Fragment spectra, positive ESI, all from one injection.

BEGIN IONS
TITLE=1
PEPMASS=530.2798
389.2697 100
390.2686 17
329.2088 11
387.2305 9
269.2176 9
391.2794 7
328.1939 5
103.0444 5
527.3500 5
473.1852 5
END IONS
Ion formula probably C26H45NO8P+. A better scan would help confirm this. Confidence 0.68. It comes off at 10.8 min.
Peak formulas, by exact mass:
  391.2794: C24H39O4+ (loss of C2H6NO4P)
  389.2697: C24H37O4+ (loss of C2H8NO4P)

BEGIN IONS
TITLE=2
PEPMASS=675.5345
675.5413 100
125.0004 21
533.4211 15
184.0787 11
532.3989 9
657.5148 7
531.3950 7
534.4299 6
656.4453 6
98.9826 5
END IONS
Ion formula probably C37H76N2O6P+. A better scan would help confirm this. It comes off at 10.6 min.

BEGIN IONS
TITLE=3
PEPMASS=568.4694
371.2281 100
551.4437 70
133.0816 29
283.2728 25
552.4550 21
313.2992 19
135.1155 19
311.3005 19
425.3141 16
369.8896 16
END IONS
Losses from the precursor: NH3 to 551.4437. No confident formula. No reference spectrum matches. It comes off at 12.0 min.

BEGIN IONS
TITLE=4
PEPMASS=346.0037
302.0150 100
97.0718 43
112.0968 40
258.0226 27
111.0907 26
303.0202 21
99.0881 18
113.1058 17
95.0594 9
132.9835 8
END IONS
Losses from the precursor: CO2 to 302.0150. By mass alone: 113.1058 C6H13N2+, 111.0907 C6H11N2+. No confident formula. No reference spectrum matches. It comes off at 15.1 min.

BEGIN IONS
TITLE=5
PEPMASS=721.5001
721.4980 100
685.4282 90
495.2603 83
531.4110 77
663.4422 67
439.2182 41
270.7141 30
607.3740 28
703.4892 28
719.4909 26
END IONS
Ion formula probably C44H70N2O4P+. This ion alone may not settle the call. It comes off at 11.9 min.

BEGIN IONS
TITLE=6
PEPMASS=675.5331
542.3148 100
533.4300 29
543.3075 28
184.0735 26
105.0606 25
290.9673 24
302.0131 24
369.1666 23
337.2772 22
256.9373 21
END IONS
Ion formula probably C37H76N2O6P+. A better scan would help confirm this. It comes off at 9.4 min.

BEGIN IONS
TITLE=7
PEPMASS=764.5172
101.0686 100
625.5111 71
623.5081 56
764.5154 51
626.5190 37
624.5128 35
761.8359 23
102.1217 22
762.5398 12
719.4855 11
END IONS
Ion formula probably C43H75NO8P+. It comes off at 11.7 min.

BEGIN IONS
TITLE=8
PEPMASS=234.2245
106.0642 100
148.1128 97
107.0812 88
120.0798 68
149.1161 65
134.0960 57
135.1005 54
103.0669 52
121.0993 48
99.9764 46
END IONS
No confident formula. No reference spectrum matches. It comes off at 7.5 min.

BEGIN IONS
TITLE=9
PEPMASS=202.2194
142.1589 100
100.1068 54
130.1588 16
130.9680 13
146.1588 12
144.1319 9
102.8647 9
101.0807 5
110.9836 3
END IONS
No confident formula. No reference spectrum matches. It comes off at 9.2 min.

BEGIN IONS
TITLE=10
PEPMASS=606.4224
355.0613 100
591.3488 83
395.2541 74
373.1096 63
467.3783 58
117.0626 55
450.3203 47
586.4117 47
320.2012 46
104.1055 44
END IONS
By mass alone: 104.1055 C5H14NO+. No confident formula. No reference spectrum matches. It comes off at 11.8 min.

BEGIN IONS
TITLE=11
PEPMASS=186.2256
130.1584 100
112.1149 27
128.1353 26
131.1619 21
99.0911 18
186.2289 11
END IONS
No confident formula. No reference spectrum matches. It comes off at 12.0 min.

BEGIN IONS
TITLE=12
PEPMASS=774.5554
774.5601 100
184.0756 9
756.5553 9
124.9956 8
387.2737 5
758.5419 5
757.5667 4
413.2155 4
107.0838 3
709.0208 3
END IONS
Ion formula probably C42H81NO9P+. This spectrum alone may not be enough to confirm it. It comes off at 10.0 min.

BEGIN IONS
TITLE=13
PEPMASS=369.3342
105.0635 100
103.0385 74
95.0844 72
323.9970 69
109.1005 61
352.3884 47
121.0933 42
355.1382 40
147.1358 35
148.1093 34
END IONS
By mass alone: 109.1005 C8H13+, 103.0385 C4H7O3+. No confident formula. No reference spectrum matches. It comes off at 11.5 min.

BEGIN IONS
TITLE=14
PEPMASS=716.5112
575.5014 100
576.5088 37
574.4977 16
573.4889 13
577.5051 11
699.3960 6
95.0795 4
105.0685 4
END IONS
Ion C39H75NO8P+, likely [M+H]+ of C39H74NO8P; structure open. A better scan would help confirm this. Confidence 0.79. It comes off at 9.8 min.
Peak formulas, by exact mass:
  576.5088: C33H71NO4P+ (loss of C6H4O4)
  575.5014: C37H67O4+ (loss of C2H8NO4P)
  573.4889: C37H65O4+ (loss of C2H10NO4P)
  105.0685: C8H9+

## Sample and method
Species: Homo sapiens
Instrument: micrOTOF-Q II
Study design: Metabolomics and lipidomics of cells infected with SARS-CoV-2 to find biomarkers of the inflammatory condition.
Method: HPLC-MS, micrOTOF-Q II
Data set: Study on the metabolomics and lipidomics approach of cells infected by SARS-CoV-2 virus (Brazil)
Tags: mass spectrometry, metabolomics, lipidomics, SARS-CoV-2
